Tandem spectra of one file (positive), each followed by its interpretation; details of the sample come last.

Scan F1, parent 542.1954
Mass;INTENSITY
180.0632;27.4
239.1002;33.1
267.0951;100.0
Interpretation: Tentative formulas, best first: C27H32N3O7S+ 0.14; C21H33N3NaO12+ 0.09. Observed at 313 s.

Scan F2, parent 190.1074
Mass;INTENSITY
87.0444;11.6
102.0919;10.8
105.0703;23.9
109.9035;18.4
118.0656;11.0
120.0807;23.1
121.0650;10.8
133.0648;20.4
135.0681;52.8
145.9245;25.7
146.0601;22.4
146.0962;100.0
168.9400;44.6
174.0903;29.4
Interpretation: Composition C8H16NO4+; not identified further. This scan alone may not settle the call. Some main peaks are unassigned, so the spectrum may be mixed. Observed at 321 s.

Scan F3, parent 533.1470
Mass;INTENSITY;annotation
74.0066;11.0;C2H4NS+
84.0450;14.5;C4H6NO+
96.0449;71.8;C5H6NO+
122.0095;34.1;
126.0552;100.0;C6H8NO2+
144.0656;9.1;C6H10NO3+
162.0761;19.9;C6H12NO4+
164.0199;20.0;
192.0146;8.2;
273.1081;7.5;C11H17N2O6+
353.0839;11.5;C12H21N2O6S2+
Interpretation: Likely formula C18H32N2O12S2 ([M+H]+, ion C18H33N2O12S2+). Class: Organooxygen compounds. Observed at 323 s.
Chance of each structure for C18H32N2O12S2 [M+H]+: 19% CSSCC(NC(C)=O)C(=O)NC1C(OC2C(O)C(O)C(O)C(O)C2O)OC(CO)C(O)C1O (in silico); 81% something else

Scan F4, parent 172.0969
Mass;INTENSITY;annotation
70.0658;37.5;C4H8N+
72.0815;20.5;C4H10N+
90.9037;7.0;
98.0607;4.5;C5H8NO+ loss of C3H6O2
113.0715;4.1;
113.1078;4.6;
114.0189;6.1;C4H4NO3+ loss of C4H10
114.0553;17.1;C5H8NO2+ loss of C3H6O
114.0917;100.0;C6H12NO+ loss of C2H2O2
116.0710;12.6;C5H10NO2+ loss of C3H4O
127.0871;5.6;
131.1181;44.1;
149.9404;14.5;
Interpretation: Likely formula C8H13NO3 ([M+H]+, ion C8H14NO3+). Observed at 327 s.

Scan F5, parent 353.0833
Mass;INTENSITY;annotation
70.0658;9.8;C4H8N+
74.0066;15.7;C2H4NS+
76.0023;11.9;CH2NO3+
84.0450;34.0;C4H6NO+
96.0449;100.0;C5H6NO+
122.0096;12.4;C3H8NS2+
124.0053;54.8;
126.0552;86.9;C6H8NO2+
127.0588;5.5;
144.0659;13.0;C6H10NO3+
162.0760;19.1;C6H12NO4+
166.0154;26.7;
194.0098;10.3;C9H8NS2+
260.0443;5.5;
Interpretation: Best ion formula, uncertain: C12H21N2O6S2+. This scan alone may not settle the call. Observed at 331 s.
Chance of each structure for C12H22N2O7S2 [M+H-H2O]+: 12% CSSCC(NC(C)=O)C(=O)NC1C(O)OC(CO)C(O)C1O (in silico); 88% something else

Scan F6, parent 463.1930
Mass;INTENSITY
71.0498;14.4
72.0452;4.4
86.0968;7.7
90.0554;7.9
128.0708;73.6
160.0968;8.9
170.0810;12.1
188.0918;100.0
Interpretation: Small ions: 170.0810 C8H12NO3+, 160.0968 C7H14NO3+, 128.0708 C6H10NO2+, 90.0554 C3H8NO2+, 86.0968 C5H12N+. Tentative formulas, best first: C20H35N2O6S2+ 0.44; C19H31N2O11+ 0.15. Observed at 332 s.

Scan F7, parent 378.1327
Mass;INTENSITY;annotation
70.0658;25.9;C4H8N+
98.0607;34.7;C5H8NO+
128.0530;67.2;C6H10NS+
129.0567;41.7;C9H7N+•
144.0658;41.9;C6H10NO3+
151.0480;32.9;
152.0313;36.5;
169.0588;34.6;
174.0582;100.0;C7H12NO2S+
175.0618;77.0;
192.0872;32.3;C7H14NO5+
317.1326;41.0;
334.1732;26.8;
362.1694;25.9;
Interpretation: Best ion formula, uncertain: C14H24N3O7S+. Observed at 335 s.

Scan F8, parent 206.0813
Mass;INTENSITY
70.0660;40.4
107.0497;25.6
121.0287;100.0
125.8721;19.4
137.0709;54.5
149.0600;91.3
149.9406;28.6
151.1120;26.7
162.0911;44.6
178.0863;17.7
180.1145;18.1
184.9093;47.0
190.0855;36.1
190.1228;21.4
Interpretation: Best ion formula, uncertain: C11H12NO3+. Observed at 336 s.

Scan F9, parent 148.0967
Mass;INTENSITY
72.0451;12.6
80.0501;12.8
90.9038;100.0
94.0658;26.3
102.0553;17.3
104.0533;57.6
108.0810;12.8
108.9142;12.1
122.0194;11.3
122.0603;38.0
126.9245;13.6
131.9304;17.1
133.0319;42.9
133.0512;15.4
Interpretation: Composition C6H14NO3+; not identified further. Some main peaks are unassigned, so the spectrum may be mixed. Observed at 336 s.

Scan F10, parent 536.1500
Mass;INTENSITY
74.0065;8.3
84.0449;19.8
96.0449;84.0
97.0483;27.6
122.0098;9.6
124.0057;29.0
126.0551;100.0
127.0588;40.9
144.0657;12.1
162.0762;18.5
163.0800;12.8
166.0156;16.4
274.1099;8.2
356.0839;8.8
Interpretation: Small ions: 162.0762 C6H12NO4+, 144.0657 C6H10NO3+, 126.0551 C6H8NO2+, 96.0449 C5H6NO+, 84.0449 C4H6NO+. Often a marker: 84.0449 (glutamate or glutamine fragment); isomers are possible. Observed at 337 s.

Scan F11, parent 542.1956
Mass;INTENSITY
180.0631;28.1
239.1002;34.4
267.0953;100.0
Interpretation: Tentative formulas, best first: C27H32N3O7S+ 0.11. Observed at 338 s.

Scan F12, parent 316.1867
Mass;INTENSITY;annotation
72.0815;31.2;C4H10N+
84.0450;41.0;C4H6NO+
86.0970;77.3;C5H12N+
96.0449;18.0;C5H6NO+
101.0714;19.9;C4H9N2O+
102.0554;54.4;C4H8NO2+
124.0395;29.7;C6H6NO2+
132.1020;45.7;C6H14NO2+
141.0659;100.0;C6H9N2O2+
158.0923;19.8;C6H12N3O2+
159.0765;98.0;C6H11N2O3+
173.1286;86.7;C8H17N2O2+
187.0714;75.9;C7H11N2O4+
201.1235;36.2;C9H17N2O3+
Interpretation: Best ion formula, uncertain: C14H26N3O5+. Observed at 338 s.

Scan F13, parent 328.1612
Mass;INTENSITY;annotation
70.0658;4.3;C4H8N+
72.0814;4.5;C4H10N+
96.0561;23.6;C4H6N3+
110.0715;6.7;C5H8N3+
122.0715;33.3;C6H8N3+
139.0978;22.6;C6H11N4+
165.0773;4.4;C7H9N4O+
167.0930;4.5;C7H11N4O+
168.0768;4.9;C7H10N3O2+
185.1036;21.1;C7H13N4O2+
211.0826;100.0;C8H11N4O3+
328.1613;7.9;precursor
Interpretation: Likely formula C13H21N5O5 ([M+H]+, ion C13H22N5O5+). Class: Carboxylic acids and derivatives. Observed at 341 s.
Chance of each structure for C13H21N5O5 [M+H]+: 16% CC(C)C(NC(=O)NC(CCc1cnc(N)[nH]1)C(=O)O)C(=O)O (in silico); 84% something else

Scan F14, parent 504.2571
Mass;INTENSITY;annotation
70.0659;43.8;C4H8N+
86.0970;73.6;C5H12N+
112.0758;7.3;C6H10NO+
116.0710;98.0;C5H10NO2+
129.0663;7.9;C5H9N2O2+
132.1023;26.4;C6H14NO2+
143.1175;5.7;C7H15N2O+
189.1235;20.4;C8H17N2O3+
203.1034;4.3;C8H15N2O4+
229.1549;100.0;C11H21N2O3+
245.1141;4.8;C10H17N2O5+
260.1601;20.4;C11H22N3O4+
387.2745;5.7;
Interpretation: Best ion formula, uncertain: C22H38N3O10+. Class: Carboxylic acids and derivatives. Observed at 344 s.

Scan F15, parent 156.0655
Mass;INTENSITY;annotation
70.0658;21.4;C4H8N+ loss of C3H2O3
84.0449;16.5;C4H6NO+ loss of C3H4O2
86.0606;33.6;C4H8NO+ loss of C3H2O2
96.0449;24.4;C5H6NO+ loss of C2H4O2
98.0605;96.6;C5H8NO+ loss of C2H2O2
112.0397;19.9;C5H6NO2+ loss of C2H4O
112.0590;11.2;
112.0761;37.8;C6H10NO+ loss of CO2
112.1124;13.9;
114.0303;9.9;
116.0709;19.1;
125.0029;8.9;
130.0653;16.3;
140.0706;100.0;
Interpretation: Composition C7H10NO3+; not identified further. Observed at 347 s.

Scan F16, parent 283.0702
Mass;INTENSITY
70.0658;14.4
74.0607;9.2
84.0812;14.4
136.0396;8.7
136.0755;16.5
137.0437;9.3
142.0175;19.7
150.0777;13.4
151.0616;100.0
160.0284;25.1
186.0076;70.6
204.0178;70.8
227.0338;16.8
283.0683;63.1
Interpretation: Small ions: 151.0616 C6H7N4O+, 150.0777 C6H8N5+, 136.0755 C8H10NO+, 84.0812 C5H10N+. Often a marker: 136.0755 (tyrosine immonium); isomers are possible. Observed at 348 s.

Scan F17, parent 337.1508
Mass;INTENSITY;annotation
70.0658;100.0;C4H8N+
71.0691;28.8;
120.0811;46.4;C8H10N+
127.0504;62.1;C5H7N2O2+
127.0868;50.7;C6H11N2O+
128.0904;27.3;
155.0453;38.8;C6H7N2O3+
155.0813;25.8;C7H11N2O2+
156.0853;19.9;
166.0863;19.6;C9H12NO2+
172.0721;49.4;C6H10N3O3+
173.0922;20.6;C7H13N2O3+
217.0973;30.0;C12H13N2O2+
274.1187;43.7;C14H16N3O3+ loss of CH5NO2
Interpretation: Tentatively Gly-Asn-Phe, NCC(=O)NC(CC(N)=O)C(=O)NC(Cc1ccccc1)C(=O)O or a related isomer (C15H20N4O5, [M+H]+). Observed at 349 s.
Chance of each structure for C15H20N4O5 [M+H]+: 65% Gly-Asn-Phe, NCC(=O)NC(CC(N)=O)C(=O)NC(Cc1ccccc1)C(=O)O; 35% something else

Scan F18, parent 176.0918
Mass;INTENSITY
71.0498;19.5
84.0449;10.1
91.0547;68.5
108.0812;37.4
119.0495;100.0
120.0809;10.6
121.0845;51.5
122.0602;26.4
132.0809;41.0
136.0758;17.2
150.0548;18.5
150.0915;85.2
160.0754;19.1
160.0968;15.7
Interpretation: Likely formula C7H13NO4 ([M+H]+, ion C7H14NO4+). Some main peaks are unassigned, so the spectrum may be mixed. Observed at 350 s.

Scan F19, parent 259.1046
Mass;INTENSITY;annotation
70.0659;14.3;C4H8N+
72.0814;10.5;C4H10N+
84.0450;7.8;C4H6NO+
84.0813;10.8;C5H10N+
98.0605;8.2;C5H8NO+
114.0551;9.7;C5H8NO2+
116.0710;9.6;C5H10NO2+
127.0503;10.5;C5H7N2O2+
138.0549;29.0;C7H8NO2+
139.0587;33.6;
170.0268;10.9;
175.1189;8.3;
188.0676;13.9;C9H11NNaO2+ loss of C3H5NO
259.1051;100.0;precursor
Interpretation: Best ion formula, uncertain: C12H16N2NaO3+. This scan alone may not settle the call. Observed at 351 s.

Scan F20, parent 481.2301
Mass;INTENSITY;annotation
70.0659;100.0;C4H8N+
88.0401;11.5;C3H6NO2+
110.0717;12.9;C5H8N3+
112.0761;64.3;C6H10NO+
114.0555;19.6;C5H8NO2+
116.0709;25.2;C5H10NO2+
120.0811;58.4;C8H10N+
166.0864;85.8;C9H12NO2+
203.1029;25.4;C8H15N2O4+
217.1187;14.3;C9H17N2O4+
227.1033;11.3;C10H15N2O4+
237.1232;53.8;C12H17N2O3+
245.1136;24.6;C10H17N2O5+
253.0930;15.3;
Interpretation: Best ion formula, uncertain: C22H33N4O8+. Observed at 352 s.

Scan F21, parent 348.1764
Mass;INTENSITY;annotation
84.0450;15.1;C4H6NO+
86.0970;25.7;C5H12N+
87.0558;11.6;C3H7N2O+
102.0553;22.1;C4H8NO2+
126.0551;64.6;C6H8NO2+
132.1020;16.5;C6H14NO2+
136.0618;10.5;
144.0655;15.9;C6H10NO3+
154.0499;43.3;C7H8NO3+
171.0764;31.5;C7H11N2O3+
189.0870;100.0;C7H13N2O4+
197.1284;8.8;C10H17N2O2+
217.0819;86.9;C8H13N2O5+
243.1339;10.7;C11H19N2O4+
Interpretation: Tentatively Ser-Glu-Ile, CCC(C)C(NC(=O)C(CCC(=O)O)NC(=O)C(N)CO)C(=O)O or a related isomer (C14H25N3O7, [M+H]+). Class: Carboxylic acids and derivatives. Observed at 353 s.
Chance of each structure for C14H25N3O7 [M+H]+: 24% Ser-Glu-Leu, CC(C)CC(NC(=O)C(CCC(=O)O)NC(=O)C(N)CO)C(=O)O; 7% Ser-Glu-Ile, CCC(C)C(NC(=O)C(CCC(=O)O)NC(=O)C(N)CO)C(=O)O; 69% something else

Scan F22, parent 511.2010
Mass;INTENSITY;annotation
180.0630;27.2;C7H11NNaO3+
239.1002;37.2;C9H16N2NaO4+
267.0950;100.0;C10H16N2NaO5+
Interpretation: Best ion formula, uncertain: C20H32N4NaO10+. Observed at 356 s.

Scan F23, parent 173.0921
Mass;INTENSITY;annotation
70.0659;100.0;C4H8N+
90.9039;5.1;
100.0761;14.6;C5H10NO+ loss of C2H3NO2
114.0552;10.6;C5H8NO2+ loss of C2H5NO
114.0916;11.9;C6H12NO+ loss of CHNO2
116.0709;9.0;C5H10NO2+ loss of C2H3NO
127.0865;4.5;C6H11N2O+ loss of CH2O2
128.1073;4.4;
149.9405;10.3;
173.0918;19.2;precursor
Interpretation: Likely formula C7H12N2O3 ([M+H]+, ion C7H13N2O3+). Observed at 361 s.

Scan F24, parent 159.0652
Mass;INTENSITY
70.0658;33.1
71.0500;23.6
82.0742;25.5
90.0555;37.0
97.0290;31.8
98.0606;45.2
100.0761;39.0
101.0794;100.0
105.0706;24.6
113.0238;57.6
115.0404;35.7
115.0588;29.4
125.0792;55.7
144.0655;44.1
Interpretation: Mass differences fit C2H6O to 113.0238. Small ions: 113.0238 C5H5O3+, 98.0606 C5H8NO+, 97.0290 C5H5O2+, 90.0555 C3H8NO2+. Observed at 361 s.

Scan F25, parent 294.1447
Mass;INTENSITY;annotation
83.0610;52.1;C4H7N2+
84.0450;47.6;C4H6NO+
84.0644;18.9;
84.0811;18.3;C5H10N+
120.0811;100.0;C8H10N+
121.0843;76.2;
150.0774;62.3;
163.0870;19.1;C9H11N2O+
166.0859;32.4;C9H12NO2+
167.0903;35.5;
232.1168;37.5;
277.0767;18.4;
277.1381;91.0;
278.1215;40.8;
Interpretation: Tentatively Gln-Phe, NC(=O)CCC(N)C(=O)NC(Cc1ccccc1)C(=O)O or a related isomer (C14H19N3O4, [M+H]+). Observed at 363 s.
Chance of each structure for C14H19N3O4 [M+H]+: 40% Gln-Phe, NC(=O)CCC(N)C(=O)NC(Cc1ccccc1)C(=O)O; 60% something else

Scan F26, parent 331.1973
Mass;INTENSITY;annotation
72.0815;20.1;C4H10N+
84.0450;21.2;C4H6NO+
86.0970;31.1;C5H12N+
87.1003;14.3;
130.0504;28.8;C5H8NO3+
130.0652;75.8;C9H8N+
132.0809;33.8;C9H10N+
147.0765;22.5;C5H11N2O3+
154.0500;11.5;C7H8NO3+
159.0917;100.0;C10H11N2+
170.0601;69.1;C11H8NO+
172.0603;17.1;C7H10NO4+
299.1025;26.1;
316.1291;24.9;
Interpretation: Likely formula C14H26N4O5 ([M+H]+, ion C14H27N4O5+). This scan alone may not settle the call. Observed at 363 s.

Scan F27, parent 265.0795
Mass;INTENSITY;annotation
70.0657;3.8;C4H8N+
84.0449;5.4;C4H6NO+
85.0402;3.3;C3H5N2O+
107.0495;12.7;C7H7O+
113.0713;5.4;C5H9N2O+
136.0754;4.2;C8H10NO+
139.0366;4.2;C5H8NaO3+
141.0657;3.0;C6H9N2O2+
149.0322;65.3;C5H6N2NaO2+
219.1132;2.9;
247.1086;4.1;
265.0795;100.0;precursor
Interpretation: [M+Na]+ of C10H14N2O5; best candidate, uncertain: Thymidine, Cc1cn(C2CC(O)C(CO)O2)c(=O)[nH]c1=O. Class: Pyrimidine nucleosides. Observed at 365 s.
Chance of each structure for C10H14N2O5 [M+Na]+: 69% Thymidine, Cc1cn(C2CC(O)C(CO)O2)c(=O)[nH]c1=O; 4% Cc1cn(C2OCC(O)C2CO)c(=O)nc1O; 27% something else

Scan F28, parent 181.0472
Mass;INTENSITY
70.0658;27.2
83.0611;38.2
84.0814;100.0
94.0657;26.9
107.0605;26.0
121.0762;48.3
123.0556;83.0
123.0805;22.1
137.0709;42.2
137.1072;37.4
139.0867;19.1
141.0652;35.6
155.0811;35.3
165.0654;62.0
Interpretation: Small ions: 123.0556 C6H7N2O+, 107.0605 C6H7N2+. Observed at 365 s.

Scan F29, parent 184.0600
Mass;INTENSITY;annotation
84.0450;45.5;C4H6NO+
96.0449;6.8;C5H6NO+ loss of C3H4O3
112.0760;5.5;C6H10NO+ loss of C2O3
114.0553;74.1;C5H8NO2+ loss of C3H2O2
138.0551;7.8;C7H8NO2+ loss of CH2O2
142.0499;100.0;C6H8NO3+ loss of C2H2O
156.0655;4.7;C7H10NO3+ loss of CO
166.0528;6.8;
184.0614;29.3;precursor
Interpretation: [M+H-H2O]+ of C8H11NO5; best candidate, uncertain: 1-(2-carboxyethyl)-5-oxopyrrolidine-2-carboxylic acid, O=C(O)CCN1C(=O)CCC1C(=O)O. Class: Carboxylic acids and derivatives. Observed at 370 s.
Chance of each structure: 53% 1-(2-carboxyethyl)-5-oxopyrrolidine-2-carboxylic acid, O=C(O)CCN1C(=O)CCC1C(=O)O as [M+H-H2O]+; 4% 2-(1-carboxyethylamino)pentanedioic acid, CC(NC(CCC(=O)O)C(=O)O)C(=O)O as [M+H-2H2O]+; 43% something else

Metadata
Species: Streptomyces clavuligerus
MS platform: Q Exactive
Sample metadata: extract: methanol; genotype: nocE overexpression
Data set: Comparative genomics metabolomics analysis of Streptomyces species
